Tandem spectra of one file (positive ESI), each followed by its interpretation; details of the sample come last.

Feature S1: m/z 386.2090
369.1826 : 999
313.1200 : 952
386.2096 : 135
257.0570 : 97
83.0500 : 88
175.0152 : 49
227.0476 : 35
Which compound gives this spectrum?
Best ion formula, uncertain: C19H33NO5P+. Confidence 0.57. Observed at 0.8 min.
Annotated peaks: 83.0500 C5H7O+; 175.0152 C6H8O4P+; 257.0570 C11H14O5P+; 313.1200 C15H22O5P+ (C4H11N lost); 369.1826 C19H30O5P+ (NH3 lost); 386.2096 C19H33NO5P+ (precursor)

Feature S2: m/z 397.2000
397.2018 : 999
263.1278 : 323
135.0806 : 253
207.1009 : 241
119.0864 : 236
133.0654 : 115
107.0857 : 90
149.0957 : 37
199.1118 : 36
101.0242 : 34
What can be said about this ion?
Best ion formula, uncertain: C24H29O5+. Confidence 0.58. Observed at 1.1 min.
Annotated peaks: 101.0242 C4H5O3+; 107.0857 C8H11+; 119.0864 C9H11+; 133.0654 C9H9O+; 135.0806 C9H11O+; 149.0957 C10H13O+; 199.1118 C14H15O+; 207.1009 C12H15O3+; 263.1278 C15H19O4+; 397.2018 C24H29O5+ (precursor)
Candidates for C24H30O6 [M+H-H2O]+, with the chance of each: Dimethyldibenzylidene sorbitol, Cc1ccc(C2OC3COC(c4ccc(C)c(C)c4)OC3C(C(O)CO)O2)cc1C: 10%; Cc1cc(C)cc(C2OC3COC(c4cc(C)cc(C)c4)OC3C(C(O)CO)O2)c1: 3%; other: 87%

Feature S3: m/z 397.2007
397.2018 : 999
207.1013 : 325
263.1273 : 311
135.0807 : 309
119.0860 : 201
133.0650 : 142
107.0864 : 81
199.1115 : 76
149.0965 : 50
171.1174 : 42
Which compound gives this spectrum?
Best ion formula, uncertain: C24H29O5+. Confidence 0.58. Observed at 1.3 min.
Annotated peaks: 107.0864 C8H11+; 119.0860 C9H11+; 133.0650 C9H9O+; 135.0807 C9H11O+; 149.0965 C10H13O+; 171.1174 C13H15+; 199.1115 C14H15O+; 207.1013 C12H15O3+; 263.1273 C15H19O4+; 397.2018 C24H29O5+ (precursor)
Candidates for C24H30O6 [M+H-H2O]+, with the chance of each: Dimethyldibenzylidene sorbitol, Cc1ccc(C2OC3COC(c4ccc(C)c(C)c4)OC3C(C(O)CO)O2)cc1C: 10%; Cc1cc(C)cc(C2OC3COC(c4cc(C)cc(C)c4)OC3C(C(O)CO)O2)c1: 3%; other: 87%

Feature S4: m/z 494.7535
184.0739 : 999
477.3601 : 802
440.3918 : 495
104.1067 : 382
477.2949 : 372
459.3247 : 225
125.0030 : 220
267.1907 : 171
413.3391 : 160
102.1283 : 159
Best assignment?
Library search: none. No confident formula. Fragments with one fitting formula: 104.1067 C5H14NO+, 102.1283 C6H16N+. Possible markers: 104.1067 (choline). Observed at 1.5 min.

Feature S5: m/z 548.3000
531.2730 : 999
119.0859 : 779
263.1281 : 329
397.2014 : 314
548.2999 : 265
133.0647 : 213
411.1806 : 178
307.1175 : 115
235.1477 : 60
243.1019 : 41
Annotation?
C33H42NO6+; most likely C33H38O6 as [M+NH4]+. No structure assigned. Confidence 0.90. Observed at 2.2 min.
Annotated peaks: 119.0859 C9H11+; 133.0647 C9H9O+; 235.1477 C18H19+; 243.1019 C15H15O3+; 263.1281 C15H19O4+; 307.1175 C16H19O6+; 397.2014 C24H29O5+; 411.1806 C24H27O6+; 531.2730 C33H39O6+ (NH3 lost); 548.2999 C33H42NO6+ (precursor)

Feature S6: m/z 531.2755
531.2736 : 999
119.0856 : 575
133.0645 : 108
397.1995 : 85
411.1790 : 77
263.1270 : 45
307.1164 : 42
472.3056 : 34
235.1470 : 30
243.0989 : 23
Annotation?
Best ion formula, uncertain: C33H39O6+. Another ion of the same compound would help confirm this. Confidence 0.71. Observed at 2.2 min.
Annotated peaks: 119.0856 C9H11+; 133.0645 C9H9O+; 263.1270 C15H19O4+; 307.1164 C16H19O6+; 397.1995 C24H29O5+; 411.1790 C24H27O6+; 531.2736 C33H39O6+ (precursor)

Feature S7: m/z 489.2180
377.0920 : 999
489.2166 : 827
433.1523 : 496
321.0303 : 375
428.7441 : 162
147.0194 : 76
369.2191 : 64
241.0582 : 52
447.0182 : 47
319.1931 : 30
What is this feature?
Best ion formula, uncertain: C23H39O7P2+. Another ion of the same compound would help confirm this. Confidence 0.57. Observed at 2.3 min.
Annotated peaks: 321.0303 C11H15O7P2+; 369.2191 C20H34O4P+; 377.0920 C15H23O7P2+; 433.1523 C19H31O7P2+ (C4H8 lost); 489.2166 C23H39O7P2+ (precursor)

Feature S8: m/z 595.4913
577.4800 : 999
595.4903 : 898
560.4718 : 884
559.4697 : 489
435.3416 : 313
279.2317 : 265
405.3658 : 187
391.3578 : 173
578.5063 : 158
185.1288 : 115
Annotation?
Best ion formula, uncertain: C36H67O6+. A better scan would help confirm this. Observed at 2.4 min.

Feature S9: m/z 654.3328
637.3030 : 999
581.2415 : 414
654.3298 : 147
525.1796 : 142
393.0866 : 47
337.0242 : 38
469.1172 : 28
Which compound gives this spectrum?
[M+NH4]+ of C33H50O8P2; best candidate, uncertain: CC(C)(C)c1ccc(OP2(=O)OCC3(CO2)COP(=O)(Oc2ccc(C(C)(C)C)cc2C(C)(C)C)OC3)c(C(C)(C)C)c1. Confidence 0.63. Observed at 2.6 min.
Annotated peaks: 393.0866 C15H23O8P2+; 525.1796 C25H35O8P2+; 581.2415 C29H43O8P2+ (C4H11N lost); 637.3030 C33H51O8P2+ (NH3 lost); 654.3298 C33H54NO8P2+ (precursor)
Candidates for C33H50O8P2 [M+NH4]+, with the chance of each: CC(C)(C)c1ccc(OP2(=O)OCC3(CO2)COP(=O)(Oc2ccc(C(C)(C)C)cc2C(C)(C)C)OC3)c(C(C)(C)C)c1: 63%; other: 37%

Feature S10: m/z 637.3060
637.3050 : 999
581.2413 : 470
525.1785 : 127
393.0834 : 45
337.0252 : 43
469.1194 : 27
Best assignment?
Best ion formula, uncertain: C33H51O8P2+. Another ion of the same compound would help confirm this. Confidence 0.76. Observed at 2.8 min.
Annotated peaks: 469.1194 C21H27O8P2+; 525.1785 C25H35O8P2+; 581.2413 C29H43O8P2+ (C4H8 lost); 637.3050 C33H51O8P2+ (precursor)

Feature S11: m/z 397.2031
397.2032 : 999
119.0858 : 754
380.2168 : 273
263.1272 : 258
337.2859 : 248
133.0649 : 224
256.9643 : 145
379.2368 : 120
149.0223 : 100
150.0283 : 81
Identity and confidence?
C24H29O5+; most likely C24H28O5 as [M+H]+. No structure assigned. A better scan would help confirm this. Confidence 0.72. Observed at 2.8 min.
Annotated peaks: 119.0858 C9H11+; 133.0649 C9H9O+; 263.1272 C15H19O4+; 397.2032 C24H29O5+ (precursor)

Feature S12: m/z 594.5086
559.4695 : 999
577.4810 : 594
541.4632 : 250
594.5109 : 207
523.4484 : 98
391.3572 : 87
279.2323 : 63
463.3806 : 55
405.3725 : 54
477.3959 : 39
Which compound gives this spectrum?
C36H68NO5+; most likely C36H64O5 as [M+NH4]+. No structure assigned. Observed at 3.0 min.

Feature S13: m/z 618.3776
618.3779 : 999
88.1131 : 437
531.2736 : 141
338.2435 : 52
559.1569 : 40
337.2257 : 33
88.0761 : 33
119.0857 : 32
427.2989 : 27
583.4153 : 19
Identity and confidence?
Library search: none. No confident formula. Fragments with one fitting formula: 119.0857 C9H11+, 88.0761 C4H10NO+. Observed at 3.1 min.

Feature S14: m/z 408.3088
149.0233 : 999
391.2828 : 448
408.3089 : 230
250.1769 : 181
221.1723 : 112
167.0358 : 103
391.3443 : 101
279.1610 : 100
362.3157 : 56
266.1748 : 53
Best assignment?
C24H42NO4+; most likely C24H38O4 as [M+NH4]+. No structure assigned. Likely class: Benzene and substituted derivatives. Confidence 0.86. Observed at 3.1 min.
Annotated peaks: 149.0233 C8H5O3+; 266.1748 C15H24NO3+; 279.1610 C16H23O4+; 391.2828 C24H39O4+ (NH3 lost); 408.3089 C24H42NO4+ (precursor)
Candidates for C24H38O4 [M+NH4]+, with the chance of each: Bis(2-ethylhexyl) terephthalate, CCCCC(CC)COC(=O)c1ccc(C(=O)OCC(CC)CCCC)cc1: 30%; bis(2-ethylhexyl) benzene-1,3-dicarboxylate, CCCCC(CC)COC(=O)c1cccc(C(=O)OCC(CC)CCCC)c1: 9%; dioctyl benzene-1,4-dicarboxylate, CCCCCCCCOC(=O)c1ccc(C(=O)OCCCCCCCC)cc1: 6%; bis(6-methylheptyl) benzene-1,3-dicarboxylate, CC(C)CCCCCOC(=O)c1cccc(C(=O)OCCCCCC(C)C)c1: 4%; dioctyl benzene-1,3-dicarboxylate, CCCCCCCCOC(=O)c1cccc(C(=O)OCCCCCCCC)c1: 4%; other: 47%

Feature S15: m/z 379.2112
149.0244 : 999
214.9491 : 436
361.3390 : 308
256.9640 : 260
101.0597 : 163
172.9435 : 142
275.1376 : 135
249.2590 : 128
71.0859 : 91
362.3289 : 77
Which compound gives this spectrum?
Best ion formula, uncertain: C21H31O6+. A better scan would help confirm this. Observed at 3.3 min.

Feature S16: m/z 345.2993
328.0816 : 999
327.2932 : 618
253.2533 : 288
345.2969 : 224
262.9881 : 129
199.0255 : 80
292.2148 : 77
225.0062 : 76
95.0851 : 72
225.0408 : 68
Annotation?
Best ion formula, uncertain: C20H41O4+. A better scan would help confirm this. Observed at 3.3 min.

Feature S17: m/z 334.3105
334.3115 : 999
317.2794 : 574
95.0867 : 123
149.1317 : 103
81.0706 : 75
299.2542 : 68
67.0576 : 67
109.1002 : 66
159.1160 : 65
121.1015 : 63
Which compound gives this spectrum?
Composition C22H40NO+; not identified further. Observed at 3.5 min.

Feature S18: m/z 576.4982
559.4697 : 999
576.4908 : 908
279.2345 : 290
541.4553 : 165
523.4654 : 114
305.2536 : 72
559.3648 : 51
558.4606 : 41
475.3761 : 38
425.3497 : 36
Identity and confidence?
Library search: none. Candidate ion formulas, none certain: C36H66NO4+ (score 0.71, explains 37%). Top candidate: [M+NH4]+ of C36H62O4. Observed at 3.8 min.

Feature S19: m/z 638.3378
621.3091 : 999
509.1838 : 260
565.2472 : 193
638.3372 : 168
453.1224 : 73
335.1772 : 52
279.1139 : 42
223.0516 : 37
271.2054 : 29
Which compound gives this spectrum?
Best ion formula, uncertain: C33H54NO7P2+. Confidence 0.59. Observed at 4.7 min.
Annotated peaks: 335.1772 C19H28O3P+; 453.1224 C21H27O7P2+; 509.1838 C25H35O7P2+; 565.2472 C29H43O7P2+ (C4H11N lost); 621.3091 C33H51O7P2+ (NH3 lost); 638.3372 C33H54NO7P2+ (precursor)
Candidates for C33H50O7P2 [M+NH4]+, with the chance of each: CC(C)(C)c1ccc(OP2OCC3(CO2)COP(=O)(Oc2ccc(C(C)(C)C)cc2C(C)(C)C)OC3)c(C(C)(C)C)c1: 39%; other: 61%

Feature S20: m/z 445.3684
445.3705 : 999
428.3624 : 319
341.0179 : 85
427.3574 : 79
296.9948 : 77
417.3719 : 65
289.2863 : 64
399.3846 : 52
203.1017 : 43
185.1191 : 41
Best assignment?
Best ion formula, uncertain: C29H49O3+. Observed at 5.4 min.

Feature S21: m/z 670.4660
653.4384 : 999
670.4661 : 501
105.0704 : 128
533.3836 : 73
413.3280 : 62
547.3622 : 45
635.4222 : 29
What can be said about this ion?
C40H64NO7+; most likely C40H60O7 as [M+NH4]+. No structure assigned. Confidence 0.76. Observed at 5.8 min.
Annotated peaks: 105.0704 C8H9+; 413.3280 C24H45O5+; 533.3836 C32H53O6+; 547.3622 C32H51O7+; 653.4384 C40H61O7+ (NH3 lost); 670.4661 C40H64NO7+ (precursor)
Candidates for C40H60O7 [M+NH4]+, with the chance of each: CCCCCCCCCCCCCCCCCC(=O)OCC(O)C1OC(c2ccc(C)cc2)OC2COC(c3ccc(C)cc3)OC21: 30%; CCCCCCCCCCCCCCCCCC(=O)OCC(O)C1OC(c2ccc(C)c(C)c2)OC2COC(c3ccccc3)OC21 (in silico): 3%; CCCCCCCCCCCCCCCC(=O)OCC(O)C1OC(c2ccc(CC)cc2)OC2COC(c3ccc(CC)cc3)OC21 (in silico): 3%; other: 64%

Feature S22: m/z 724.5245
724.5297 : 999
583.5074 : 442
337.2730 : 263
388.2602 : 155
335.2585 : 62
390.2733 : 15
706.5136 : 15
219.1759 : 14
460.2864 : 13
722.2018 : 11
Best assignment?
Tentatively the lipid PE O-36:5 (C41H74NO7P, [M+H]+). Confidence 0.60. Observed at 6.4 min.
Annotated peaks: 335.2585 C21H35O3+; 337.2730 C21H37O3+; 388.2602 C20H39NO4P+; 583.5074 C39H67O3+; 724.5297 C41H75NO7P+ (precursor)

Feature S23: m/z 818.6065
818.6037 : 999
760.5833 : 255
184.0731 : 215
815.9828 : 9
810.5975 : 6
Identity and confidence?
Best ion formula, uncertain: C48H85NO7P+. A better scan would help confirm this. Observed at 6.7 min.

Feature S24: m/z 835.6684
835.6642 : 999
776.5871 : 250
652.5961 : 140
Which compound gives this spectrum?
Best ion formula, uncertain: C47H93N2NaO6P+. A better scan would help confirm this. Observed at 7.7 min.

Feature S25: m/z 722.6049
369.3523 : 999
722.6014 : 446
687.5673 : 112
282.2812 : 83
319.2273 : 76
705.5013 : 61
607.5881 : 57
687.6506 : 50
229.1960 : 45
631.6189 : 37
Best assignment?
Probably CE 20:4;O2, C47H76O4, as [M+NH4]+. Confidence 0.90. Observed at 8.6 min.
Annotated peaks: 229.1960 C17H25+; 319.2273 C20H31O3+; 369.3523 C27H45+; 722.6014 C47H80NO4+ (precursor)

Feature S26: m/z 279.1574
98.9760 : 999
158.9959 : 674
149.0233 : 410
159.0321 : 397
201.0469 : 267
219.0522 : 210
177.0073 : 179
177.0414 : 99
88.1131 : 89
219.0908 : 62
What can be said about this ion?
Likely calcium adduct ion: CaC10H27N2O4+. Confidence 0.73. Observed at 8.6 min.

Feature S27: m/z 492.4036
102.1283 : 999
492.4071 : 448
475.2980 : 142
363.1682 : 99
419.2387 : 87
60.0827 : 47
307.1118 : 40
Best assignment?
Best ion formula, uncertain: C30H54NO4+. A better scan would help confirm this. Confidence 0.78. Observed at 8.7 min.

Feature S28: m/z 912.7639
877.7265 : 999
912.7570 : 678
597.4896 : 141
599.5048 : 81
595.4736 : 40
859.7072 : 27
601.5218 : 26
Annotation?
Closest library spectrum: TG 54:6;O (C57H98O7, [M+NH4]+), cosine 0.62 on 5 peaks; too weak to name it. No confident formula. Mass differences fit H2O + NH3 to 877.7265. Observed at 8.9 min.

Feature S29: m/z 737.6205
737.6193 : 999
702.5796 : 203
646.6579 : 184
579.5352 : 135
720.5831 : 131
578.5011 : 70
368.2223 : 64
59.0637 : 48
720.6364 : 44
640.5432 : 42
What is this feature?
Best ion formula, uncertain: C47H81N2O4+. Another ion of the same compound would help confirm this. Observed at 9.1 min.

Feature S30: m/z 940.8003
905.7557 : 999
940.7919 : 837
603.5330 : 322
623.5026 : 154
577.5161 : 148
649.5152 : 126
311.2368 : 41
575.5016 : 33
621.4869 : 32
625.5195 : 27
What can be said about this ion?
Best ion formula, uncertain: C59H106NO7+. Observed at 9.4 min.
Annotated peaks: 311.2368 C22H31O+; 603.5330 C39H71O4+; 623.5026 C41H67O4+; 905.7557 C59H101O6+ (H2O + NH3 lost); 940.7919 C59H106NO7+ (precursor)

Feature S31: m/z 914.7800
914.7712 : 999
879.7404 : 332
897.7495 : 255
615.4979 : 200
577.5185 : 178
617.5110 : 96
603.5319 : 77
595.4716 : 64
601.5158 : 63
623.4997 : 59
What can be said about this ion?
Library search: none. No confident formula. Observed at 9.5 min.

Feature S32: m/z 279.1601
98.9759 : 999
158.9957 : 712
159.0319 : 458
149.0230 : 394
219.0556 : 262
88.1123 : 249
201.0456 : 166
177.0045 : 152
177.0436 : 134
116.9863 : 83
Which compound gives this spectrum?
Likely calcium adduct ion: CaC10H27N2O4+. Confidence 0.73. Observed at 11.2 min.

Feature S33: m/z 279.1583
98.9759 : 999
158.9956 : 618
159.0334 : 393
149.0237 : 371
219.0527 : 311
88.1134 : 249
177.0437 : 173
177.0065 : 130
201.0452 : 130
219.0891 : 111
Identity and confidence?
Likely calcium adduct ion: CaC10H27N2O4+. Confidence 0.73. Observed at 11.5 min.

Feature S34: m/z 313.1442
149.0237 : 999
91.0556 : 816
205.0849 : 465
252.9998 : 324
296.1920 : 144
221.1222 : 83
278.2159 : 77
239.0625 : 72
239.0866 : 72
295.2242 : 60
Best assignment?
Composition C19H21O4+; not identified further. A better scan would help confirm this. Observed at 11.5 min.

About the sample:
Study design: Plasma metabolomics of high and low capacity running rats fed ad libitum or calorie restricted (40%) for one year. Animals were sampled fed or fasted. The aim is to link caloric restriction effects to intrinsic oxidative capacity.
Method: reversed phase LC-QTOF
Run type: pooled QC
Dataset: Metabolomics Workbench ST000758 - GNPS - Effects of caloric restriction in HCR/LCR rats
